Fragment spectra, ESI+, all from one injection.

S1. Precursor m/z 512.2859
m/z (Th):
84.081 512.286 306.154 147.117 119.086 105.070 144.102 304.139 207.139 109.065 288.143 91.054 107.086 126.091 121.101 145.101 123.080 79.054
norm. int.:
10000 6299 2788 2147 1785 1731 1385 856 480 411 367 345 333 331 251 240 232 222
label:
[C5H10N+] [C26H42NO9+ (precursor)] [C13H24NO7+] [C11H15+] [C9H11+] [C8H9+] [C7H14NO2+] [C13H22NO7+] [C13H19O2+] [C7H9O+] - - - - - - - -
Assignment: Ion formula probably C26H42NO9+. RT = 471 s

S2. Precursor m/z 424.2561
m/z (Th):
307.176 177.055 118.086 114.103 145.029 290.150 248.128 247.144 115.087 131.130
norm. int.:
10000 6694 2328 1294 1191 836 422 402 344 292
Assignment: By mass alone: 118.086 C5H12NO2+, 114.103 C5H12N3+. No confident formula. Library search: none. RT = 472 s

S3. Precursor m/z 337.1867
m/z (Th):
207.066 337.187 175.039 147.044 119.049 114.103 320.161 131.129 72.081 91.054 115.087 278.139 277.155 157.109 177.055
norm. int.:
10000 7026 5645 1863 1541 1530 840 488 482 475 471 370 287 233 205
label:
[C11H11O4+] [C16H25N4O4+ (precursor)] [C10H7O3+] [C9H7O2+] [C8H7O+] [C5H12N3+] [C16H22N3O4+ (loss of NH3)] [C5H15N4+] [C4H10N+] [C7H7+] [C5H11N2O+] - - - -
Assignment: [M+H]+ of C16H24N4O4; best candidate, uncertain: Sinapoylagmatine, COc1cc(C=CC(=O)NCCCCN=C(N)N)cc(OC)c1O. RT = 472 s.
Structure candidates for C16H24N4O4 [M+H]+, most likely first: Sinapoylagmatine, COc1cc(C=CC(=O)NCCCCN=C(N)N)cc(OC)c1O: 65%; not listed: 35%

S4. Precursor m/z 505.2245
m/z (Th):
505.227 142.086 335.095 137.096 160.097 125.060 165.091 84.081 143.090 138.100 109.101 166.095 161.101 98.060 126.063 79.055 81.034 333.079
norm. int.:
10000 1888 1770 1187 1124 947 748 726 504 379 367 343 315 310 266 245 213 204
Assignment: By mass alone: 160.097 C7H14NO3+, 142.086 C7H12NO2+, 137.096 C9H13O+, 125.060 C7H9O2+, 109.101 C8H13+, 98.060 C5H8NO+, 84.081 C5H10N+, 81.034 C5H5O+, 79.055 C6H7+. Often a marker: 84.081 (lysine or pipecolate immonium); isomers are possible. No confident formula. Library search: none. RT = 479 s

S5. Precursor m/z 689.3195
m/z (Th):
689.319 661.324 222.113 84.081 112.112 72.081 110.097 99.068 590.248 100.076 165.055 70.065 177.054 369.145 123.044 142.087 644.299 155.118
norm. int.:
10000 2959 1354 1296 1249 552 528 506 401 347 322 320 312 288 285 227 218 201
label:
[C37H45N4O9+ (precursor)] [C36H45N4O8+ (loss of CO)] [C12H16NO3+] [C5H10N+] [C7H14N+] [C4H10N+] [C7H12N+] - - [C5H10NO+] [C9H9O3+] [C4H8N+] [C10H9O3+] [C20H21N2O5+] [C7H7O2+] [C7H12NO2+] [C36H42N3O8+ (loss of CH3NO)] [C8H15N2O+]
Assignment: Ion formula probably C37H45N4O9+. RT = 480 s

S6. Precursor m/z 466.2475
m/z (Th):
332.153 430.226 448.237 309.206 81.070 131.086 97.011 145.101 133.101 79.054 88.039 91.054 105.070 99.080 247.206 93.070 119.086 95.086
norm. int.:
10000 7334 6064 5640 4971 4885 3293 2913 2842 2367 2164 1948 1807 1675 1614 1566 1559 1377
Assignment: Precursor loses H2O to 448.237, 2 H2O to 430.226. Ranked ion formulas (unconfirmed): C21H40NO8S+ 0.52. Top candidate: [M+H]+ of C21H39NO8S. If C21H40NO8S+: peaks explained: 448.237 C21H38NO7S+, 430.226 C21H36NO6S+, 332.153 C15H26NO5S+, 309.206 C18H29O4+, 247.206 C17H27O+, 145.101 C11H13+, 133.101 C10H13+, 131.086 C10H11+, 119.086 C9H11+, 105.070 C8H9+, 99.080 C6H11O+, 97.011 C5H5S+, 95.086 C7H11+, 93.070 C7H9+, 91.054 C7H7+, 88.039 C3H6NO2+, 81.070 C6H9+, 79.054 C6H7+. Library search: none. RT = 482 s

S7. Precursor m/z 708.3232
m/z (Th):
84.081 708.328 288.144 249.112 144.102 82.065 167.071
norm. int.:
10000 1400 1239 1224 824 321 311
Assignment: Ranked ion formulas (unconfirmed): C35H50NO14+ 0.60. If C35H50NO14+: main product ions: 288.144 C13H22NO6+, 249.112 C14H17O4+. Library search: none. RT = 482 s

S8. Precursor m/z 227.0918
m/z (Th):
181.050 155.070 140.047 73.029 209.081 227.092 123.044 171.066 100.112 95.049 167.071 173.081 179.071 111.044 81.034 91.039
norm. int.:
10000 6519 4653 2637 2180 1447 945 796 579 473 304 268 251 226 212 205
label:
[C9H9O4+ (loss of C2H6O)] [C8H11O3+ (*c1cc(OC)c(O)c(OC)c1)] [C7H8O3+•] [C3H5O2+] [C11H13O4+ (loss of H2O)] [C11H15O5+ (precursor)] [C7H7O2+] [C8H11O4+ (loss of C3H4O)] - [C6H7O+] - - - - - -
Assignment: [M+H]+ of C11H14O5, probably COc1cc(C(=O)CCO)cc(OC)c1O. RT = 483 s.
Structure candidates for C11H14O5 [M+H]+, most likely first: COc1cc(C(=O)CCO)cc(OC)c1O: 73%; not listed: 27%

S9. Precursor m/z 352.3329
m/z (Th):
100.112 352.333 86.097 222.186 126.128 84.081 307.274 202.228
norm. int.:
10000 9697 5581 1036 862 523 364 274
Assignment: Ranked ion formulas (unconfirmed): C21H42N3O+ 0.82. Top candidate: [M+H]+ of C21H41N3O. If C21H42N3O+: fragments: 222.186 C14H24NO+, 126.128 C8H16N+, 100.112 C6H14N+, 86.097 C5H12N+, 84.081 C5H10N+. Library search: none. RT = 484 s

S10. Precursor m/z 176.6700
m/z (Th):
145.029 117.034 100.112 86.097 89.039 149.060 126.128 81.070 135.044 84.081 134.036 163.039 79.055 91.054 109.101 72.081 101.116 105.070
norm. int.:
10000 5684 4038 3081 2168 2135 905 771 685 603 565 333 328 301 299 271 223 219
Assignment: No confident formula. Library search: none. RT = 484 s

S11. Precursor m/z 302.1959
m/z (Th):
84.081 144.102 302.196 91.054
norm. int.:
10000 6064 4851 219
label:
[C5H10N+] [C7H14NO2+] [C15H28NO5+ (precursor)] -
Assignment: The ion is C15H28NO5+. This scan alone may not settle the call. RT = 485 s

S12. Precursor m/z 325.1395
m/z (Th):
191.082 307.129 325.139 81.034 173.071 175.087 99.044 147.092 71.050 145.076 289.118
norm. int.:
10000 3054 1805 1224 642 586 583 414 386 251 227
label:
[C10H11N2O2+ (*n1c(=O)c(=O)[nH]c2cc(C)c(C)cc21)] [C15H19N2O5+ (loss of H2O)] [C15H21N2O6+ (precursor)] [C5H5O+] [C10H9N2O+] [C10H11N2O+] [C5H7O2+] [C9H11N2+] - - -
Assignment: [M+H]+ of C15H20N2O6, probably Quinoxalinedione + 2Methyl +, Cc1cc2[nH]c(=O)c(=O)n(CC(O)C(O)C(O)CO)c2cc1C. Likely class: Diazanaphthalenes. RT = 486 s.
Structure candidates for C15H20N2O6 [M+H]+, most likely first: Quinoxalinedione + 2Methyl +, Cc1cc2[nH]c(=O)c(=O)n(CC(O)C(O)C(O)CO)c2cc1C: 84%; not listed: 16%

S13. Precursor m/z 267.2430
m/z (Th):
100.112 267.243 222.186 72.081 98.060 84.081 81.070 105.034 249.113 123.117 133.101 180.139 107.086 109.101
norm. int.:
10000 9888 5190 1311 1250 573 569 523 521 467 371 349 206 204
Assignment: Precursor loses C2H7N to 222.186. By mass alone: 100.112 C6H14N+, 98.060 C5H8NO+, 84.081 C5H10N+, 81.070 C6H9+, 72.081 C4H10N+. Ranked ion formulas (unconfirmed): C16H31N2O+ 0.49. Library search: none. RT = 486 s

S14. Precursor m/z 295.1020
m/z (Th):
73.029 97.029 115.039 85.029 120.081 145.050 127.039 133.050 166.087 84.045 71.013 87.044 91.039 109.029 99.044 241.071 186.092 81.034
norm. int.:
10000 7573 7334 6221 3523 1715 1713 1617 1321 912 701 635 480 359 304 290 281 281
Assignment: Precursor loses C6H10O5 to 133.050, C6H12O6 to 115.039. By mass alone: 127.039 C6H7O3+, 115.039 C5H7O3+, 97.029 C5H5O2+, 87.044 C4H7O2+, 85.029 C4H5O2+, 84.045 C4H6NO+, 73.029 C3H5O2+, 71.013 C3H3O2+. No confident formula. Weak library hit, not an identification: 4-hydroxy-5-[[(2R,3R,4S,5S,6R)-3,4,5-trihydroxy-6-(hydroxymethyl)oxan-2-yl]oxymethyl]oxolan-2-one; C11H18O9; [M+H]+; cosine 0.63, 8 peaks. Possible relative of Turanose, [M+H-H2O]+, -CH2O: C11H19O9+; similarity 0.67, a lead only. RT = 488 s

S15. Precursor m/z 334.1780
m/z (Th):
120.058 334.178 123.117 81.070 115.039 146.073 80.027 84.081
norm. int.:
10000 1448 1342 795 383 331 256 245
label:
[C5H11ClN+] [C16H29ClNO4+ (precursor)] [C9H15+] [C6H9+] - - - -
Assignment: Likely formula C16H28ClNO4 ([M+H]+, ion C16H29ClNO4+). RT = 489 s.
Structure candidates for C16H28ClNO4 [M+H]+, most likely first: CC1(C)CC(OC(=O)CCCC(=O)O)CC(C)(C)N1CCCl (in silico): 14%; not listed: 86%

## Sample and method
Species: Solanum lycopersicum
Acquired on: Q Exactive
Preparation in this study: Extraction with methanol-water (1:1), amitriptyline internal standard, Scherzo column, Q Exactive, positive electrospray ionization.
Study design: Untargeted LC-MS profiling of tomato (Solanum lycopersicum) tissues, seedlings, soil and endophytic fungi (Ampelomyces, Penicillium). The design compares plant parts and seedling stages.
This injection: extract: methanol-water (1:1); method: Scherzo column, positive ESI, Q Exactive; material: Roots
Project: Tomato Endophyte Positive Mode
MassIVE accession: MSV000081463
